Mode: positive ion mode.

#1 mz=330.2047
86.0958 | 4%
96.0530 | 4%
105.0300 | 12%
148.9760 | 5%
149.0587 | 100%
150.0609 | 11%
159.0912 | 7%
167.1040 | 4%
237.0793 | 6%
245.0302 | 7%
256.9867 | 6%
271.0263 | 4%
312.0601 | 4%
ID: Ion formula probably C20H28NO3+. This scan alone may not settle the call. RT 59 s.

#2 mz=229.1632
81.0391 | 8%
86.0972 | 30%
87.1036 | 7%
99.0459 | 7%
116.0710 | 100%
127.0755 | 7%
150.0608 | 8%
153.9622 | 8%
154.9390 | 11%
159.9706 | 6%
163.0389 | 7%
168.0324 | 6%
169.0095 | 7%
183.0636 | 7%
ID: Small ions: 86.0972 C5H12N+. Possible markers: 86.0972 (leucine or isoleucine immonium). No confident formula. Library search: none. RT 64 s.

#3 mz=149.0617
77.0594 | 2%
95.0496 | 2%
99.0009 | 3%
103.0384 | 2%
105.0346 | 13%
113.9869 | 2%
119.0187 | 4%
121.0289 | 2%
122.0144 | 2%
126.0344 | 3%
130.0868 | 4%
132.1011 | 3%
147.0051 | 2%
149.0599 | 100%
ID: Small ions: 95.0496 C6H7O+, 77.0594 C3H9O2+. No confident formula. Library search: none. RT 95 s.

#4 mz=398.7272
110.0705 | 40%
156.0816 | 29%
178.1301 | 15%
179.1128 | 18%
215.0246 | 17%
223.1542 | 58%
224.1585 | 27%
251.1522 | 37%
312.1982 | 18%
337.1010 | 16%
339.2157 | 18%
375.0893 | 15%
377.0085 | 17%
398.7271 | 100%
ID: Small ions: 156.0816 C11H10N+. No confident formula. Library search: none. RT 123 s.

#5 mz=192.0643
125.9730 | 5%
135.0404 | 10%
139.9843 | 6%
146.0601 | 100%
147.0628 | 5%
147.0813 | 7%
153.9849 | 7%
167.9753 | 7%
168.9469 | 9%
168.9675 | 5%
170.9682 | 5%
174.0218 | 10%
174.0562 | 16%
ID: Tentatively (2-oxo-2,3-dihydro-1H-indol-3-yl)acetic acid, O=C(O)CC1C(O)=Nc2ccccc21 (C10H9NO3, [M+H]+). This scan alone may not settle the call. (p = 0.55). RT 127 s.
Possible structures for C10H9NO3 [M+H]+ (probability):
0.55 (2-oxo-2,3-dihydro-1H-indol-3-yl)acetic acid, O=C(O)CC1C(O)=Nc2ccccc21
0.04 5-hydroxyindole-3-acetic acid, O=C(O)Cc1c[nH]c2ccc(O)cc12
0.41 other
Fragment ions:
m/z 146.0601 C9H8NO+ (CH2O2 lost)
m/z 174.0562 C10H8NO2+ (H2O lost)

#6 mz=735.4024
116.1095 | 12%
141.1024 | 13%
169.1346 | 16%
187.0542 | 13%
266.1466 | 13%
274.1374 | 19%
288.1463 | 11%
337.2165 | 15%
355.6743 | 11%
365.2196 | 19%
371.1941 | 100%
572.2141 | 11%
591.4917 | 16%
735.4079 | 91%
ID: Small ions: 169.1346 C9H17N2O+. No confident formula. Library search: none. RT 128 s.

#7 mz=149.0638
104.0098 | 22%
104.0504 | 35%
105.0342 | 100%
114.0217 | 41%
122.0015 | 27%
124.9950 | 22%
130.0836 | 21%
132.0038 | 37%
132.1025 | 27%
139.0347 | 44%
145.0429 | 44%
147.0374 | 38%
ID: No confident formula. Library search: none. RT 155 s.

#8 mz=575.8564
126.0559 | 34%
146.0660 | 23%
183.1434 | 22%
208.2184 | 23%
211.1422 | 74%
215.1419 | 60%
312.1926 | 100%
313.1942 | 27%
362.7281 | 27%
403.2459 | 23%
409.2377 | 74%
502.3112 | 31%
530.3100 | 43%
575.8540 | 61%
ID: Small ions: 126.0559 C6H8NO2+. No confident formula. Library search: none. RT 174 s.

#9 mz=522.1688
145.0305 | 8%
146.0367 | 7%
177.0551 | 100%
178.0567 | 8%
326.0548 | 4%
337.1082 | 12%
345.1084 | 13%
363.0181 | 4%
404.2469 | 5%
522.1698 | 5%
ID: Ion formula probably C25H29O12+. The selected precursor is its M+1 isotope peak. (p = 0.56). RT 183 s.

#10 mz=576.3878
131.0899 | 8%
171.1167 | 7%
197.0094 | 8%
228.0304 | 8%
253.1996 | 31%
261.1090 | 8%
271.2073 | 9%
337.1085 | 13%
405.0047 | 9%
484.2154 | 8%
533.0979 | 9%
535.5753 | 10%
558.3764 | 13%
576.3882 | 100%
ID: Ion formula probably C33H54NO7+. This scan alone may not settle the call. RT 205 s.

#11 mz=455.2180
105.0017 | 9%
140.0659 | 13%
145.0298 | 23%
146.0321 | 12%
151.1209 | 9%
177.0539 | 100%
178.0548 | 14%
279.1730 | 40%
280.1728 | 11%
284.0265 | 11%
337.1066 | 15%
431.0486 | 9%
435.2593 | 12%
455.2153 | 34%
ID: Ion C25H31N2O6+, likely [M+H]+ of C25H30N2O6; structure open. (p = 0.77). RT 217 s.
Possible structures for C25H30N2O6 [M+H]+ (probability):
0.08 COc1cc(C=CC(=O)CC(=O)C=Cc2ccc(OCCN)c(OC)c2)ccc1OCCN
0.05 COc1cc(C=CC(=O)NCCCCCNC(=O)C=Cc2ccc(O)c(OC)c2)ccc1O (in silico)
0.87 other
Fragment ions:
m/z 177.0539 C10H9O3+
m/z 337.1066 C20H17O5+
m/z 455.2153 precursor

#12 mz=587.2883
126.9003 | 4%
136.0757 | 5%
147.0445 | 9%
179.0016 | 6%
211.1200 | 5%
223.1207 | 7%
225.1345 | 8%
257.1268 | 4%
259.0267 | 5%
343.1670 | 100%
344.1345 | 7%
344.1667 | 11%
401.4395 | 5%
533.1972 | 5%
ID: Ion formula probably C33H39N4O6+. (p = 0.55). RT 219 s.
Fragment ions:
m/z 136.0757 C8H10NO+
m/z 147.0445 C9H7O2+
m/z 211.1200 C9H15N4O2+
m/z 343.1670 C19H23N2O4+
m/z 344.1667 C23H22NO2+

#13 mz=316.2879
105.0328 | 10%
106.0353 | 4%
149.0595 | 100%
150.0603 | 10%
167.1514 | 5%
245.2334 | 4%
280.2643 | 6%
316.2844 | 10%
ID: Ion formula probably C18H38NO3+. RT 298 s.

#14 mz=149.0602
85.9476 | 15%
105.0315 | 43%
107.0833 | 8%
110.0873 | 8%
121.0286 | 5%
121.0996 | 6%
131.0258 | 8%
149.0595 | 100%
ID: Ion formula probably C9H9O2+. RT 301 s.

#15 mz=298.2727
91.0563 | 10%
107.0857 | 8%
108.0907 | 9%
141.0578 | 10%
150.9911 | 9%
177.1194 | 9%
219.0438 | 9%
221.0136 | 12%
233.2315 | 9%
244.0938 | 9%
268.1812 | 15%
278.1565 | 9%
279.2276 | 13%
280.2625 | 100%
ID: Composition C18H36NO2+; not identified further. This scan alone may not settle the call. (p = 0.96). RT 310 s.
Fragment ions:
m/z 107.0857 C8H11+
m/z 280.2625 C18H34NO+ (H2O lost)

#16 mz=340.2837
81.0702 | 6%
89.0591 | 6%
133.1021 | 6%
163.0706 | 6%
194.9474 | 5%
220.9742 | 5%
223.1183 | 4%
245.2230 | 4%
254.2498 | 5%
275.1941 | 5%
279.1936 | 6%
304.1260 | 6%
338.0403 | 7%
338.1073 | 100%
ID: Small ions: 133.1021 C10H13+, 89.0591 C4H9O2+, 81.0702 C6H9+. No confident formula. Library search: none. RT 394 s.

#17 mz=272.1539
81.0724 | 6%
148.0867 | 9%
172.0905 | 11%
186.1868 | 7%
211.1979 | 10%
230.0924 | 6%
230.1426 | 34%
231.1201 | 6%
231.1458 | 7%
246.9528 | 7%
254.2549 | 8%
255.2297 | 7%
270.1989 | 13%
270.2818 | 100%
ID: Mass differences fit C2H2O to 230.1426. No confident formula. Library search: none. RT 459 s.

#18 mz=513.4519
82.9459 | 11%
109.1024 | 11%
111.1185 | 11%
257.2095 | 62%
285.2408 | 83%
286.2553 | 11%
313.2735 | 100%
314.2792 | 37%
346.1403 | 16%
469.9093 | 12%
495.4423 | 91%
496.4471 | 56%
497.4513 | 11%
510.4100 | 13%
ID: Ion C31H61O5+, likely [M+H]+ of C31H60O5; structure open. RT 538 s.

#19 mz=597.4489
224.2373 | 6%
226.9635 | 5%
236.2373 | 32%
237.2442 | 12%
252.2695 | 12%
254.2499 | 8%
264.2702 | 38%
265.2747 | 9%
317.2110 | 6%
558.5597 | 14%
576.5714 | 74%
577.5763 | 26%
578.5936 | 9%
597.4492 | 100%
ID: Ion formula probably C36H62NaO5+. Another ion of the same compound would help confirm this. Some main peaks are unassigned, so the spectrum may be mixed. RT 539 s.

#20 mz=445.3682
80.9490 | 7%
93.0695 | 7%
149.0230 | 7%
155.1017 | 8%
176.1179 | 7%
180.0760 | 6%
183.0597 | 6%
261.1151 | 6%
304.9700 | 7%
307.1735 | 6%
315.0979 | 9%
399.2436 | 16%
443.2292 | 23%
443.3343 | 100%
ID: Ion formula probably C29H49O3+. This spectrum alone may not be enough to confirm it. RT 548 s.

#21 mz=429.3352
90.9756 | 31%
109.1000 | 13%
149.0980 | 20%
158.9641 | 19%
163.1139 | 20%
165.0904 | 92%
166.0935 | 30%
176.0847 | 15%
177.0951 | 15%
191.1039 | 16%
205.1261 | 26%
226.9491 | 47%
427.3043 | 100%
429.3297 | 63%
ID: Ion formula probably C28H45O3+. This spectrum alone may not be enough to confirm it. RT 548 s.

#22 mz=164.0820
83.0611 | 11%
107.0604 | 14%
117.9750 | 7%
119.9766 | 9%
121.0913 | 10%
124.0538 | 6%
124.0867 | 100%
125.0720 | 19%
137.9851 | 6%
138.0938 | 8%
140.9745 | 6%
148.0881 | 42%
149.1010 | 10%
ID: Tentative formulas, best first: C8H10N3O+, score 0.83. Top candidate: [M+H]+ of C8H9N3O. Assuming C8H10N3O+: main product ions: 125.0720 C6H9N2O+, 107.0604 C6H7N2+, 83.0611 C4H7N2+. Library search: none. RT 549 s.

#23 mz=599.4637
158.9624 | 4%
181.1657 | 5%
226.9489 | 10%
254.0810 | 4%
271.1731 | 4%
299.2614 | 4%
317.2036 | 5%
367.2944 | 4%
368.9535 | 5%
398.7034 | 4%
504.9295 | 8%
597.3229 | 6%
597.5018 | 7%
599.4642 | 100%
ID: Ion formula probably C36H64NaO5+. Another ion of the same compound would help confirm this. RT 560 s.

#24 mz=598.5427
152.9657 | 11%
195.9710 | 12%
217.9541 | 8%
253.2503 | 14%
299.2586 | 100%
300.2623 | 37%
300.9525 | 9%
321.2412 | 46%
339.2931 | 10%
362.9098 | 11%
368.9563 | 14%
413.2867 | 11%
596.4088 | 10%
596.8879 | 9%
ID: Ion C36H72NO5+, likely [M+NH4]+ of C36H68O5; structure open. Likely class: Glycerolipids. (p = 0.79). RT 563 s.
Fragment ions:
m/z 299.2586 C18H35O3+
m/z 321.2412 C20H33O3+

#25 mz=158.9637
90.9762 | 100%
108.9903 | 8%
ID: Reads as inorganic or metal-containing ion. (p = 0.65). RT 613 s.

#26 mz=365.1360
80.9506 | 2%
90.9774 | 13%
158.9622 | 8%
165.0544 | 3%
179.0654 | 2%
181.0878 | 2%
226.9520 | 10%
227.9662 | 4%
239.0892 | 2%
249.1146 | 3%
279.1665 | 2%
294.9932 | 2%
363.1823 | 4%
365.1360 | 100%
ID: No confident formula. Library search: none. RT 616 s.

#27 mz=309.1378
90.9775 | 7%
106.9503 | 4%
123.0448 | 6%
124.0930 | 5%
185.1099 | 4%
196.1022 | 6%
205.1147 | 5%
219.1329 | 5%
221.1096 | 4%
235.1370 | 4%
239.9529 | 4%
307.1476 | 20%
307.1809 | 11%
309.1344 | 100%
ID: Mass differences fit C2H2O3 to 235.1370. Small ions: 123.0448 C7H7O2+. No confident formula. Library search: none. RT 619 s.

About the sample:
Organism or sample type: Homo sapiens
Acquired on: impact
Method: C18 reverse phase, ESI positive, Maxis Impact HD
Material: feces
Time: day 12
Extract: ethanol-water (9:1)
Clinical group: healthy
Dataset: Malawi Legume Study
